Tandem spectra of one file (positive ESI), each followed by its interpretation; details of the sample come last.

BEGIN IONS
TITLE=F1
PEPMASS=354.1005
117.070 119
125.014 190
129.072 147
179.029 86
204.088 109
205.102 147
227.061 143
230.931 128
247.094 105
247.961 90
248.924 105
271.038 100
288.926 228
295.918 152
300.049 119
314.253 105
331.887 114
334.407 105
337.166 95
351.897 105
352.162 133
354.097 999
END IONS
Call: Fragments with one fitting formula: 117.070 C9H9+. Retention time: 352 s.

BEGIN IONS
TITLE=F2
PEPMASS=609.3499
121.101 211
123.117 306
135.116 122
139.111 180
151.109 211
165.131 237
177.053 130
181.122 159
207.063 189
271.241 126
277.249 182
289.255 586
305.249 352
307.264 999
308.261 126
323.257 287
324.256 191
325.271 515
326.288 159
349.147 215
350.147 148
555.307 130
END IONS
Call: Tentative composition C29H53O13+. Another ion of the same compound would help confirm this. (p = 0.65). Retention time: 215 s.
Assigned peaks: m/z 121.101 C9H13+; m/z 123.117 C9H15+; m/z 135.116 C10H15+; m/z 139.111 C9H15O+; m/z 177.053 C10H9O3+; m/z 181.122 C11H17O2+; m/z 271.241 C20H31+; m/z 305.249 C20H33O2+; m/z 307.264 C20H35O2+; m/z 323.257 C20H35O3+; m/z 325.271 C20H37O3+; m/z 349.147 C15H25O9+

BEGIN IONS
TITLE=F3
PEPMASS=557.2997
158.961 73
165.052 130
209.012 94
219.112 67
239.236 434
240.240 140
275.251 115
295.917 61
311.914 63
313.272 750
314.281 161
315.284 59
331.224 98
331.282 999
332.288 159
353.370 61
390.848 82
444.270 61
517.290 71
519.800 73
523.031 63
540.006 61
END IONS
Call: Tentatively the lipid SQMG 16:0 (C25H48O11S, [M+H]+). (p = 0.52). Retention time: 441 s.
Assigned peaks: m/z 209.012 C6H9O6S+; m/z 239.236 C16H31O+; m/z 313.272 C19H37O3+; m/z 331.282 C19H39O4+

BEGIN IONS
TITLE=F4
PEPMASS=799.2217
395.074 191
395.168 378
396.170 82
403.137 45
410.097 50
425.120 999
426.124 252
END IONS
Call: Tentative composition C40H40NaO16+. (p = 0.90). Retention time: 316 s.

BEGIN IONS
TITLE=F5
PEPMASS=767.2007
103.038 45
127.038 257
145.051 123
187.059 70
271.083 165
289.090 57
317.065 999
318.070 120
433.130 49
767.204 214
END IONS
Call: Likely formula C34H38O20 ([M+H]+, ion C34H39O20+). (p = 0.86). Retention time: 199 s.
Candidates for C34H38O20 [M+H]+, with the chance of each: 0.11 COc1cc(-c2oc3cc(O)cc(O)c3c(=O)c2OC2OC(COC(=O)CC(C)(O)CC(=O)O)C(O)C(O)C2OC2OC(C)C(=O)C(O)C2O)ccc1O (in silico); 0.89 not listed
Assigned peaks: m/z 103.038 C4H7O3+; m/z 127.038 C6H7O3+; m/z 145.051 C6H9O4+; m/z 187.059 C8H11O5+; m/z 271.083 C12H15O7+; m/z 289.090 C12H17O8+; m/z 317.065 C16H13O7+; m/z 767.204 C34H39O20+ (precursor)

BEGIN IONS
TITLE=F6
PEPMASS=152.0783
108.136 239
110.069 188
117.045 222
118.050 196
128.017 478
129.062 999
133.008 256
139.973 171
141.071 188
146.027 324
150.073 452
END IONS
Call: Losses from the precursor: C2H2O to 110.069. Retention time: 306 s.

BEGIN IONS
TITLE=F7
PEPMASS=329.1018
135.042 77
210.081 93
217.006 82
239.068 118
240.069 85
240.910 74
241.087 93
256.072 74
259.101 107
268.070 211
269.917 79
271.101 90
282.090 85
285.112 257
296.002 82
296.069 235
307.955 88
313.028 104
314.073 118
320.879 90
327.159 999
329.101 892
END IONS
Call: Tentative composition C18H17O6+. Retention time: 367 s.

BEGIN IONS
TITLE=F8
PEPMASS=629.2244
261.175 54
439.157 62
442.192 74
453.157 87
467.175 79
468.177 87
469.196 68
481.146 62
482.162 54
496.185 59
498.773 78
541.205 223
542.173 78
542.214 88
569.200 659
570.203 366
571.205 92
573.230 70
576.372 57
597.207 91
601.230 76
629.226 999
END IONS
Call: Losses from the precursor: CO to 601.230, C2H4O2 to 569.200, C6H10O5 to 467.175. Retention time: 433 s.

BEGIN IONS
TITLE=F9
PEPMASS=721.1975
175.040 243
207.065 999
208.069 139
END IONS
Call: Tentative composition C33H37O18+. (p = 0.67). Retention time: 214 s.
Assigned peaks: m/z 175.040 C10H7O3+; m/z 207.065 C11H11O4+

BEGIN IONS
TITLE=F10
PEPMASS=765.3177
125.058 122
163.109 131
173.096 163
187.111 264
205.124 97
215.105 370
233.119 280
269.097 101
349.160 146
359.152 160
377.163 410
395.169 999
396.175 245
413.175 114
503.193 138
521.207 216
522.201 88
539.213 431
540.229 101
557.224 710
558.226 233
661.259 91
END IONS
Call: Tentative composition C34H53O19+. (p = 0.79). Retention time: 218 s.
Assigned peaks: m/z 125.058 C7H9O2+; m/z 173.096 C12H13O+; m/z 187.111 C13H15O+; m/z 215.105 C14H15O2+; m/z 269.097 C20H13O+; m/z 349.160 C26H21O+; m/z 359.152 C13H27O11+; m/z 377.163 C13H29O12+; m/z 395.169 C20H27O8+; m/z 413.175 C27H25O4+; m/z 503.193 C19H35O15+; m/z 521.207 C19H37O16+; m/z 661.259 C26H45O19+ loss of C8H8

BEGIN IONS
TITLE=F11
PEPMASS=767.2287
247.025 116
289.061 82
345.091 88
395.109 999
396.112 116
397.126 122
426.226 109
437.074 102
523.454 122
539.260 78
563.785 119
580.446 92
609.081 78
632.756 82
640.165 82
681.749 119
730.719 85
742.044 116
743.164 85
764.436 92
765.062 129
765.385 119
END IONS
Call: Tentative composition C40H40NaO14+. This scan alone may not settle the call. (p = 0.88). Retention time: 294 s.
Assigned peaks: m/z 247.025 C12H7O6+

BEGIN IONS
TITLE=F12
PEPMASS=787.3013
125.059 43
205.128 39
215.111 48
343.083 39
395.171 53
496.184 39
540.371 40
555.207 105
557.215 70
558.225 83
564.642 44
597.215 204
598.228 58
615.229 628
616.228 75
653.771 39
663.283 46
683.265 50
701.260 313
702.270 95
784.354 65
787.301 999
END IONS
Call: Tentative composition C34H52NaO19+. Another ion of the same compound would help confirm this. (p = 0.77). Retention time: 218 s.
Assigned peaks: m/z 125.059 C7H9O2+; m/z 557.215 C24H38NaO13+; m/z 787.301 C34H52NaO19+ (precursor)

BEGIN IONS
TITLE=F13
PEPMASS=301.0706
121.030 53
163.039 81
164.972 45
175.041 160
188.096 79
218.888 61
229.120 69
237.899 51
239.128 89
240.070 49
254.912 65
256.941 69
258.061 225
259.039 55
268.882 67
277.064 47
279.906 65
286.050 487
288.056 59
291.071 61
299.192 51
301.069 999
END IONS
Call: Tentative composition C16H13O6+. Retention time: 249 s.

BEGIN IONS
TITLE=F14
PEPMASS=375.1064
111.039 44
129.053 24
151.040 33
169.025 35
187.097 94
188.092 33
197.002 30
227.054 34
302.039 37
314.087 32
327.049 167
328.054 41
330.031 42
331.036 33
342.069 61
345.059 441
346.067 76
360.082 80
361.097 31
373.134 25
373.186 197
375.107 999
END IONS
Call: Likely formula C19H18O8 ([M+H]+, ion C19H19O8+). This scan alone may not settle the call. (p = 0.77). Retention time: 318 s.
Assigned peaks: m/z 129.053 C6H9O3+; m/z 151.040 C8H7O3+; m/z 227.054 C10H11O6+ loss of C9H8O2; m/z 327.049 C17H11O7+ loss of C2H8O; m/z 345.059 C17H13O8+ loss of C2H6; m/z 375.107 C19H19O8+ (precursor)

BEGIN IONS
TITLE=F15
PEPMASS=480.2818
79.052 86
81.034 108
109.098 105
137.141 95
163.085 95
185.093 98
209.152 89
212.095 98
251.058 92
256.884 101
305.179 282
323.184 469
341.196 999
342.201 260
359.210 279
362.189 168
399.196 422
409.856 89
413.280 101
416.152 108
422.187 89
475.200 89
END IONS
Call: Fragments with one fitting formula: 81.034 C5H5O+. Retention time: 263 s.

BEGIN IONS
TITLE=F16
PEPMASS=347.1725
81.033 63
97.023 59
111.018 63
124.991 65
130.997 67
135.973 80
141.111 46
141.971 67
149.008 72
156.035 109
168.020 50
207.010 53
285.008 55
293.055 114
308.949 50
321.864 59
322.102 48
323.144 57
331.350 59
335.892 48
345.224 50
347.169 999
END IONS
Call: Fragments with one fitting formula: 111.018 C4H3N2O2+. Retention time: 417 s.

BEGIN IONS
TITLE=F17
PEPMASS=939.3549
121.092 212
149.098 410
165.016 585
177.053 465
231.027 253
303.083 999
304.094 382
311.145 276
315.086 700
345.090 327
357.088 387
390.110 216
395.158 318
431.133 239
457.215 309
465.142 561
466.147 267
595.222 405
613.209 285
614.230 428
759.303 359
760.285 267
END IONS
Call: Likely formula C44H58O22 ([M+H]+, ion C44H59O22+). This scan alone may not settle the call. (p = 0.72). Retention time: 213 s.
Assigned peaks: m/z 177.053 C10H9O3+; m/z 231.027 C12H7O5+; m/z 311.145 C23H19O+; m/z 315.086 C17H15O6+; m/z 345.090 C25H13O2+; m/z 431.133 C22H23O9+; m/z 457.215 C33H29O2+; m/z 595.222 C25H39O16+; m/z 613.209 C28H37O15+

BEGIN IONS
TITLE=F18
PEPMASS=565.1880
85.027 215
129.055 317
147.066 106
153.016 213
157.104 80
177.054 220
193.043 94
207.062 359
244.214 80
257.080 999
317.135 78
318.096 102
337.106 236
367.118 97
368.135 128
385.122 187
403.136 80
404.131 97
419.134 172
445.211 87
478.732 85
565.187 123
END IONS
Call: Likely formula C27H32O13 ([M+H]+, ion C27H33O13+). Class: Flavonoids. This scan alone may not settle the call. (p = 0.92). Retention time: 204 s.
Candidates for C27H32O13 [M+H]+, with the chance of each: 0.10 Pinocembrin 7-rhamnosylglucoside, CC1OC(OC2C(Oc3cc(O)c4c(c3)OC(c3ccccc3)CC4=O)OC(CO)C(O)C2O)C(O)C(O)C1O; 0.07 CC1OC(OCC2OC(Oc3cc(O)c4c(c3)OC(c3ccccc3)CC4=O)C(O)C(O)C2O)C(O)C(O)C1O; 0.83 not listed
Assigned peaks: m/z 85.027 C4H5O2+; m/z 129.055 C6H9O3+; m/z 147.066 C6H11O4+; m/z 177.054 C10H9O3+; m/z 257.080 C15H13O4+; m/z 337.106 C20H17O5+; m/z 367.118 C21H19O6+ loss of C6H14O7; m/z 403.136 C21H23O8+ loss of C6H10O5; m/z 419.134 C21H23O9+ loss of C6H10O4

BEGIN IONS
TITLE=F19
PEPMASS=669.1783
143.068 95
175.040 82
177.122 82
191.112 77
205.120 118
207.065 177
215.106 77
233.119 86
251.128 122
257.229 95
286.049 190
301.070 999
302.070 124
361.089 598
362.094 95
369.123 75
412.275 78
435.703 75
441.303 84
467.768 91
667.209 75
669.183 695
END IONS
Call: Likely formula C33H32O15 ([M+H]+, ion C33H33O15+). Class: Flavonoids. This scan alone may not settle the call. (p = 0.87). Retention time: 221 s.
Candidates for C33H32O15 [M+H]+, with the chance of each: 0.12 COc1cc(-c2cc(=O)c3c(O)cc(OC4OC(COC(=O)C=Cc5cc(OC)c(O)c(OC)c5)C(O)C(O)C4O)cc3o2)ccc1O (in silico); 0.04 COc1cc(C=CC(=O)OCC2OC(Oc3cc4oc(-c5ccc(O)cc5)cc(=O)c4c(O)c3OC)C(O)C(O)C2O)cc(OC)c1O; 0.03 COc1cc(C=CC(=O)OCC2OC(Oc3cc(OC)c4c(=O)cc(-c5ccc(O)c(O)c5)oc4c3)C(O)C(O)C2O)cc(OC)c1O (in silico); 0.81 not listed
Assigned peaks: m/z 175.040 C10H7O3+; m/z 205.120 C13H17O2+; m/z 207.065 C11H11O4+; m/z 215.106 C14H15O2+; m/z 251.128 C14H19O4+; m/z 301.070 C16H13O6+; m/z 669.183 C33H33O15+ (precursor)

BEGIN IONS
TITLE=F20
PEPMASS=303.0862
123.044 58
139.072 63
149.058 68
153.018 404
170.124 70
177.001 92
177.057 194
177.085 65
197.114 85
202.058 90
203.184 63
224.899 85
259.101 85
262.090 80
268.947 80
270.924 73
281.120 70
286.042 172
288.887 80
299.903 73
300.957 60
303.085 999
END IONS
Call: Tentative composition C16H15O6+. Retention time: 244 s.

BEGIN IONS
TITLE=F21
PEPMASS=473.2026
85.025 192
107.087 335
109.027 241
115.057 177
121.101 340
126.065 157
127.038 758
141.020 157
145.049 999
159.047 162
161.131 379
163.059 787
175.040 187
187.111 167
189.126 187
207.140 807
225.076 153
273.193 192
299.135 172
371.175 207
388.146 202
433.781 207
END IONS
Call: Tentative composition C22H33O11+. Retention time: 218 s.

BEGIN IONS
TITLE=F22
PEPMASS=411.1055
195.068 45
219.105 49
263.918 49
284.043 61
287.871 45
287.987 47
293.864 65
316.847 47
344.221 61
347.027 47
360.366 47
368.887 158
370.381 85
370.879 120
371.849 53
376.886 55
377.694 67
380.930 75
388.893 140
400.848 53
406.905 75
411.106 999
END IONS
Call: The ion is C20H20NaO8+. Another ion of the same compound would help confirm this. Retention time: 321 s.

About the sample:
Sample origin: Citrus sinensis
Mass spectrometer: maXis 4G
Preparation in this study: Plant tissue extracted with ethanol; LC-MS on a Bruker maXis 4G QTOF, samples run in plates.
Sample metadata: health: Sick; strain: Valencia; genotype: rootstock: Swingle; material: Leaf; hlb disease rating: 4
Title: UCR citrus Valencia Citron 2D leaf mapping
